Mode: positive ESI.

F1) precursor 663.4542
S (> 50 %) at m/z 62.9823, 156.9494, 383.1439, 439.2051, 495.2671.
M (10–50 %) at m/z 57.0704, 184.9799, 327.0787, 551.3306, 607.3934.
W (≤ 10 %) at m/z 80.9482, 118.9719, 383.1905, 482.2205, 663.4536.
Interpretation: Precursor loses C4H8 to 607.3934. Fragments with one fitting formula: 57.0704 C4H9+. Observed at 13.6 min.

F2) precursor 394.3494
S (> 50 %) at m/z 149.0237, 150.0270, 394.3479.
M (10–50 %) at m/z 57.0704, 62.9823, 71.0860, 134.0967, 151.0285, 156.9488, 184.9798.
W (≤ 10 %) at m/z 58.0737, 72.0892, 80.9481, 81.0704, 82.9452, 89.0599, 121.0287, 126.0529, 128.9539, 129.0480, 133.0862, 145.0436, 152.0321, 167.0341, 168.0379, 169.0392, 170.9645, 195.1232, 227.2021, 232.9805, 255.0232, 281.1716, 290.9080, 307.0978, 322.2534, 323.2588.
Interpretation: Fragments with one fitting formula: 134.0967 C9H12N+, 89.0599 C4H9O2+, 71.0860 C5H11+, 57.0704 C4H9+. Observed at 13.6 min.

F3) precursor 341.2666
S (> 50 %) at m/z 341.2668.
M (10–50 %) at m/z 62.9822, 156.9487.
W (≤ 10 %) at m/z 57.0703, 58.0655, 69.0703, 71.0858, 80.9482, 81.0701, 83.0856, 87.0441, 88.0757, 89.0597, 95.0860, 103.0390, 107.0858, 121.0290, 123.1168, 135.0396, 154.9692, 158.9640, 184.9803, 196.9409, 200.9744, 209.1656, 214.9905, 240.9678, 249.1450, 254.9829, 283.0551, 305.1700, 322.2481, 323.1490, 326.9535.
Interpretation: Fragments with one fitting formula: 123.1168 C9H15+, 95.0860 C7H11+, 89.0597 C4H9O2+, 88.0757 C4H10NO+, 87.0441 C4H7O2+, 81.0701 C6H9+, 71.0858 C5H11+, 69.0703 C5H9+, 58.0655 C3H8N+, 57.0703 C4H9+. Observed at 13.6 min.

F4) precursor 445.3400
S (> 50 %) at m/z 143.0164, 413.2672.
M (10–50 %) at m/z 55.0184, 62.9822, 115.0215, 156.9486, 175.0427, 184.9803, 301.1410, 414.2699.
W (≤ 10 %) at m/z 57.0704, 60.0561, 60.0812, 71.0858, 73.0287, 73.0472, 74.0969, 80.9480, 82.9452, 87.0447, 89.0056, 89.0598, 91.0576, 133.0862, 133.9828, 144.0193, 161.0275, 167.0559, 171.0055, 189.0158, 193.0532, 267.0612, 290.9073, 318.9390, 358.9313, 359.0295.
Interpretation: Fragments with one fitting formula: 89.0598 C4H9O2+, 55.0184 C3H3O+. Observed at 13.7 min.

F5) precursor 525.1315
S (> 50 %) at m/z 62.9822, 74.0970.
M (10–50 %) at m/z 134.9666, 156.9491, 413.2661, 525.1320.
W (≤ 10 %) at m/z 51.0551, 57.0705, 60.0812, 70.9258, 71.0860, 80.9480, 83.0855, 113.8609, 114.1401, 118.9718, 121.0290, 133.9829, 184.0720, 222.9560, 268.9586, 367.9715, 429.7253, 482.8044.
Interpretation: Fragments with one fitting formula: 74.0970 C4H12N+, 60.0812 C3H10N+, 57.0705 C4H9+. Observed at 13.7 min.

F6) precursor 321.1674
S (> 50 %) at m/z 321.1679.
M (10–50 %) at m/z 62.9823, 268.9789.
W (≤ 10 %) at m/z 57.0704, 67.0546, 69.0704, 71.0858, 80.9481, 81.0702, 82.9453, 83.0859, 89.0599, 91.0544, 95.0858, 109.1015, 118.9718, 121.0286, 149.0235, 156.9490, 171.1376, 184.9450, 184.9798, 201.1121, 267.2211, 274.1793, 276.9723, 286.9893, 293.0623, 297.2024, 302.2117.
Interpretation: Tentative composition C16H26NaO5+. The call may need more than this one scan. Observed at 13.7 min.

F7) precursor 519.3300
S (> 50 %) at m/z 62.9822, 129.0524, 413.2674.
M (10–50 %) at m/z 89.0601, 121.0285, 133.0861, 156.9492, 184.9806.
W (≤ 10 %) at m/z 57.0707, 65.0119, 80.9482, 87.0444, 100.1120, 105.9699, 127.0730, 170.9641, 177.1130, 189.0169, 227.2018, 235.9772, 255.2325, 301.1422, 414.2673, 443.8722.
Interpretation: Tentative composition C28H48NaO7+. Observed at 13.7 min.
Peak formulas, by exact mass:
m/z 87.0444 C4H7O2+
m/z 127.0730 C5H12NaO2+
m/z 129.0524 C4H10NaO3+
m/z 189.0169 C8H6NaO4+
m/z 227.2018 C14H27O2+
m/z 255.2325 C16H31O2+
m/z 301.1422 C16H22NaO4+

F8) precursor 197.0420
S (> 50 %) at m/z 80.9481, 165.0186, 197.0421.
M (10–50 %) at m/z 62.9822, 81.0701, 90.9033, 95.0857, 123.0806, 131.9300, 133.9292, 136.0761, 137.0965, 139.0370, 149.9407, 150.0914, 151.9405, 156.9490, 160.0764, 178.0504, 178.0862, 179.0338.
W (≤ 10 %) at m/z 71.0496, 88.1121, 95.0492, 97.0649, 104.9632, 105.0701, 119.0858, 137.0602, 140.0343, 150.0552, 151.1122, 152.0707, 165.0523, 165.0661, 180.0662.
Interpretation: Fragments with one fitting formula: 140.0343 C6H6NO3+, 71.0496 C4H7O+. Observed at 13.6 min.

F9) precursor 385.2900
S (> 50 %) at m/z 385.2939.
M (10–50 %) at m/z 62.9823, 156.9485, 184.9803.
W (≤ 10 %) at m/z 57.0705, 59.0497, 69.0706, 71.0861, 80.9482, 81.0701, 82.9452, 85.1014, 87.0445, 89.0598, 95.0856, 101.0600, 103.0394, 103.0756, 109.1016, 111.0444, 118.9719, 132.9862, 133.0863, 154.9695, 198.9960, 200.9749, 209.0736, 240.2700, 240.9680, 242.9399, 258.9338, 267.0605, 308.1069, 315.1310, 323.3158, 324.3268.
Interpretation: Fragments with one fitting formula: 109.1016 C8H13+, 103.0394 C4H7O3+, 95.0856 C7H11+, 89.0598 C4H9O2+, 87.0445 C4H7O2+, 81.0701 C6H9+, 57.0705 C4H9+. Observed at 13.7 min.

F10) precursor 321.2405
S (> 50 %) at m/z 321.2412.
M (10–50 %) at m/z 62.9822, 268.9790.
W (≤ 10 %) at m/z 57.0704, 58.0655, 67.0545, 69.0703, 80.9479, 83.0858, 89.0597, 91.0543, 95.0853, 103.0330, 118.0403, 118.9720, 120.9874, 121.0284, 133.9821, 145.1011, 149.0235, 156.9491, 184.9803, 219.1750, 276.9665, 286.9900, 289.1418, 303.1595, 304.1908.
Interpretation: Fragments with one fitting formula: 145.1011 C11H13+, 95.0853 C7H11+, 91.0543 C7H7+, 89.0597 C4H9O2+, 83.0858 C6H11+, 69.0703 C5H9+, 67.0545 C5H7+, 58.0655 C3H8N+, 57.0704 C4H9+. Observed at 13.6 min.

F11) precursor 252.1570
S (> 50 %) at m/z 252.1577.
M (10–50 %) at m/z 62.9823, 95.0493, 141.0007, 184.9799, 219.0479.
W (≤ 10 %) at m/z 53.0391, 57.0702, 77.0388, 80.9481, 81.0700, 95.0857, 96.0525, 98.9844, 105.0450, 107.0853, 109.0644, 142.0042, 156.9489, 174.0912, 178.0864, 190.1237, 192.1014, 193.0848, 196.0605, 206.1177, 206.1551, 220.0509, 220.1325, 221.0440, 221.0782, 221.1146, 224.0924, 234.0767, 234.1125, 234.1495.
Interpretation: Fragments with one fitting formula: 95.0857 C7H11+, 81.0700 C6H9+, 53.0391 C4H5+. Observed at 13.6 min.

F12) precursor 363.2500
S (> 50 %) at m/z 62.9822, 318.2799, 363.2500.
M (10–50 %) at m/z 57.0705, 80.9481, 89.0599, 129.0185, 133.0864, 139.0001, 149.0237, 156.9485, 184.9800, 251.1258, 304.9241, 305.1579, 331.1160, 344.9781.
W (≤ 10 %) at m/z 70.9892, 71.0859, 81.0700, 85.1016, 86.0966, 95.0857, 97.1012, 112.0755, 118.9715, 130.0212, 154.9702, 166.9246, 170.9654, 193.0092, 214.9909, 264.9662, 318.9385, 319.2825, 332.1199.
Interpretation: Fragments with one fitting formula: 95.0857 C7H11+, 89.0599 C4H9O2+, 85.1016 C6H13+, 71.0859 C5H11+, 57.0705 C4H9+. Observed at 13.7 min.

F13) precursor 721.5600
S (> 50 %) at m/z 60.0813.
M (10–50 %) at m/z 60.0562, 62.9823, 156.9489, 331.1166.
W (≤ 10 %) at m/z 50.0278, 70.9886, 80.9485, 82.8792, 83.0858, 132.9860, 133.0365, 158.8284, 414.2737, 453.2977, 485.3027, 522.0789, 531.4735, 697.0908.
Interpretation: Fragments with one fitting formula: 83.0858 C6H11+, 60.0813 C3H10N+. Observed at 13.6 min.

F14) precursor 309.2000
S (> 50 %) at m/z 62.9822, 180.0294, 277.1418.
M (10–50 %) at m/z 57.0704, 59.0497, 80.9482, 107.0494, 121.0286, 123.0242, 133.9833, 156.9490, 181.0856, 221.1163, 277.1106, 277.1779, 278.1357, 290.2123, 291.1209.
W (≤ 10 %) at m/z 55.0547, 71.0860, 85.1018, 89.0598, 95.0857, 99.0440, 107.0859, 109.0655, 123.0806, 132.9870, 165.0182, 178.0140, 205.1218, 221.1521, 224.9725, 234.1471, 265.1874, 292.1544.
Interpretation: Fragments with one fitting formula: 109.0655 C7H9O+, 107.0859 C8H11+, 95.0857 C7H11+, 89.0598 C4H9O2+, 85.1018 C6H13+, 71.0860 C5H11+, 59.0497 C3H7O+, 57.0704 C4H9+, 55.0547 C4H7+. Observed at 13.7 min.

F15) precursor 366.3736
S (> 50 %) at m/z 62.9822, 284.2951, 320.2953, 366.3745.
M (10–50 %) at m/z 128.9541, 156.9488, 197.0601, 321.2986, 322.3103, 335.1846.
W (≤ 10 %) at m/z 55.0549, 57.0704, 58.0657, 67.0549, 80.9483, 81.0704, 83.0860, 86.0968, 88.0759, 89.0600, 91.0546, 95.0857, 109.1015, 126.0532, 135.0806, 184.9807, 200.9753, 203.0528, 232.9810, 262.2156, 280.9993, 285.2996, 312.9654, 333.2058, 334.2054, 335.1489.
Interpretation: C24H48NO+; most likely C24H47NO as [M+H]+. No structure assigned. Observed at 13.6 min.

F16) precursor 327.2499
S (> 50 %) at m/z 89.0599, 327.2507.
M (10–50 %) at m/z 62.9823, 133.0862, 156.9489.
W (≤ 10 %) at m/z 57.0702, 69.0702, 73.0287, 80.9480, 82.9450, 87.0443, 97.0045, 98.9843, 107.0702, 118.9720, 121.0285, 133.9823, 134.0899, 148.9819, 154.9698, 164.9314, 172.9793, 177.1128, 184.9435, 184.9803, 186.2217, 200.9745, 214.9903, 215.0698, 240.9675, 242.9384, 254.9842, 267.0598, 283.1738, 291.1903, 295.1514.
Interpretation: Fragments with one fitting formula: 89.0599 C4H9O2+, 57.0702 C4H9+. Observed at 13.7 min.

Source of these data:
MS platform: Q Exactive
Method: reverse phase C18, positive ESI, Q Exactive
Run type: blank
Study: ABX 3D Mouse Plates 1-16
